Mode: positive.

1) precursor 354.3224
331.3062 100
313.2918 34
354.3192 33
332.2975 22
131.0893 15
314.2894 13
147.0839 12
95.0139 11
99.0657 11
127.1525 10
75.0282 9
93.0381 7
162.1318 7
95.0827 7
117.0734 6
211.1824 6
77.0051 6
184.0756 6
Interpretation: Low-mass fragments fit 99.0657 C3H7N4+. No confident formula. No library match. Retention time: 8.1 min.

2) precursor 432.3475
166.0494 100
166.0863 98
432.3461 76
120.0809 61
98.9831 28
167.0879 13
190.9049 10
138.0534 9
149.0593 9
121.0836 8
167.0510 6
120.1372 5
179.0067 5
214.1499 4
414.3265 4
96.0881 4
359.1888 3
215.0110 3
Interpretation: Tentatively N-Stearoyl phenylalanine, CCCCCCCCCCCCCCCCCC(=O)NC(Cc1ccccc1)C(=O)O or a related isomer (C27H45NO3, [M+H]+). Class: Carboxylic acids and derivatives. Estimated probability 0.66. Retention time: 8.1 min.
Possible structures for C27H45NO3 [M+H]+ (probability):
  N-Stearoyl phenylalanine, CCCCCCCCCCCCCCCCCC(=O)NC(Cc1ccccc1)C(=O)O (0.66)
  not listed (0.34)
Peaks:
  120.0809 = C8H10N+
  149.0593 = C9H9O2+
  166.0494 = C8H8NO3+
  166.0863 = C9H12NO2+
  432.3461 = precursor

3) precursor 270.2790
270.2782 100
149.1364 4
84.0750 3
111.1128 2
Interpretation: Tentative composition C17H36NO+. This scan alone may not settle the call. Retention time: 8.1 min.

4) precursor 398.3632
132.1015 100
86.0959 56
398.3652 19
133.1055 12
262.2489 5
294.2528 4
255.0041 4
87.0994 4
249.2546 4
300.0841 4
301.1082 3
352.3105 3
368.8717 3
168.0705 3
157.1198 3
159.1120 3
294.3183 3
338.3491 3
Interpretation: Likely formula C24H47NO3 ([M+H]+, ion C24H48NO3+). This scan alone may not settle the call. Estimated probability 0.92. Retention time: 8.1 min.
Possible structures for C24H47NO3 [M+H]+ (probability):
  4-methyl-2-(octadecanoylamino)pentanoic acid, CCCCCCCCCCCCCCCCCC(=O)NC(CC(C)C)C(=O)O (0.28)
  2-(octadecanoylamino)hexanoic acid, CCCCCCCCCCCCCCCCCC(=O)NC(CCCC)C(=O)O (0.16)
  not listed (0.56)
Peaks:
  86.0959 = C5H12N+
  132.1015 = C6H14NO2+
  398.3652 = precursor

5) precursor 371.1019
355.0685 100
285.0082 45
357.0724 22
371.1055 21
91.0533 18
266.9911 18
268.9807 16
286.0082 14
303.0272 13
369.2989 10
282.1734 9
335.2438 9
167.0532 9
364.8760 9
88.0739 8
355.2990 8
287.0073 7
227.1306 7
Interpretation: Likely siloxane background ion. Estimated probability 0.95. Retention time: 8.2 min.

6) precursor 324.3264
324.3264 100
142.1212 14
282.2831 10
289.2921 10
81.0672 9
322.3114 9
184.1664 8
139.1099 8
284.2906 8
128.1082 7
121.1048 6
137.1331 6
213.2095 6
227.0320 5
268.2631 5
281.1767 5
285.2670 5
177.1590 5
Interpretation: Tentatively amylamine-C16:1, CCCCCCC=CCCCCCCCC(=O)NCCCCC or a related isomer (C21H41NO, [M+H]+). Retention time: 8.2 min.

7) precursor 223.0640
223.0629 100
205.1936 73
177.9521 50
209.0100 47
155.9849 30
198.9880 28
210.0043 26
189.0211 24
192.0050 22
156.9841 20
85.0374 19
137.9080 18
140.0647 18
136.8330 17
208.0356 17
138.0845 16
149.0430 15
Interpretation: Likely siloxane background ion. This scan alone may not settle the call. Estimated probability 0.93. Retention time: 8.2 min.

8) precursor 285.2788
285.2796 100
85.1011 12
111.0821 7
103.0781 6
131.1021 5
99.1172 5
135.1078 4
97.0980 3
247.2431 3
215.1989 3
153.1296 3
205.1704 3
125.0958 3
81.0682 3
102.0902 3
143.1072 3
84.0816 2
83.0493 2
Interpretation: Low-mass fragments fit 85.1011 C6H13+, 83.0493 C5H7O+. No confident formula. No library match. Retention time: 8.2 min.

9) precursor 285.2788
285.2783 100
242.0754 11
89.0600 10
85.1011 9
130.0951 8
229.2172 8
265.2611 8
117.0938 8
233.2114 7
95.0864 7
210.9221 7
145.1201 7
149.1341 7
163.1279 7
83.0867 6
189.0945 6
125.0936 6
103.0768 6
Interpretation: Composition C18H37O2+; not identified further. Retention time: 8.2 min.

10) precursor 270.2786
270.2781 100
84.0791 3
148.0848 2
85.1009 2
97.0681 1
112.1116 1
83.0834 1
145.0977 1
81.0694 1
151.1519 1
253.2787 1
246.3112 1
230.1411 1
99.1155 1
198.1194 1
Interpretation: Composition C17H36NO+; not identified further. This scan alone may not settle the call. Retention time: 8.3 min.

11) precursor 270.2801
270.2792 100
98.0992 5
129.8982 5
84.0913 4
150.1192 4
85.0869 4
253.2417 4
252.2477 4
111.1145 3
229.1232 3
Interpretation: Composition C17H36NO+; not identified further. This scan alone may not settle the call. Retention time: 8.3 min.

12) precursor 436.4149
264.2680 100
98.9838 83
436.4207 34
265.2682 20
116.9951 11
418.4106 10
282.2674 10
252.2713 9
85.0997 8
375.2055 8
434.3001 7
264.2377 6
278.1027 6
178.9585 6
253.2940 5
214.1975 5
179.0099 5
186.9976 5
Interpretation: Tentative composition C28H54NO2+. This scan alone may not settle the call. Retention time: 8.3 min.

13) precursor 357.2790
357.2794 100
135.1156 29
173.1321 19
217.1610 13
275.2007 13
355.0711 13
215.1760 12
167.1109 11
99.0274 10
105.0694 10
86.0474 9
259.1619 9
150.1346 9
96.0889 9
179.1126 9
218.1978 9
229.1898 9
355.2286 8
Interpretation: Tentative composition C24H37O2+. Retention time: 8.4 min.

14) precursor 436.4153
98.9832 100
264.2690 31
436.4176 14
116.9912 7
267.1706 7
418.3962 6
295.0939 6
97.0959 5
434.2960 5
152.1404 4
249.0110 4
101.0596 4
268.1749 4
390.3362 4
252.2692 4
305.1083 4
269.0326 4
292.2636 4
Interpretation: Tentative composition C28H54NO2+. This scan alone may not settle the call. Much of the strong signal is not assigned to this ion. Retention time: 8.4 min.

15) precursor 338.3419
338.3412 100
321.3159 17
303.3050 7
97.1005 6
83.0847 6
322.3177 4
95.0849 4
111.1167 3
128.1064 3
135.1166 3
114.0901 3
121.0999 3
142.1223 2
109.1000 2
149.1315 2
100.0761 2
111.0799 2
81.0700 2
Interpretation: A weak lead: FA 22:1 amide, C22H43NO, [M+H]+. Estimated probability 0.51. Retention time: 8.4 min.
Peaks:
  81.0700 = C6H9+
  83.0847 = C6H11+
  95.0849 = C7H11+
  97.1005 = C7H13+
  100.0761 = C5H10NO+
  109.1000 = C8H13+
  111.0799 = C7H11O+
  111.1167 = C8H15+
  114.0901 = C6H12NO+
  121.0999 = C9H13+
  128.1064 = C7H14NO+
  135.1166 = C10H15+
  142.1223 = C8H16NO+ loss of C14H28
  149.1315 = C11H17+ loss of C11H27NO
  338.3412 = precursor

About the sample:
Organism: Homo sapiens
Mass spectrometer: maXis impact HD
Method: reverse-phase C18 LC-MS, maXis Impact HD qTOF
Extract: 90% ethanol-water
Material: stool (fecal swab)
Project: American Gut Phase 1 - Metabolomics
Accession: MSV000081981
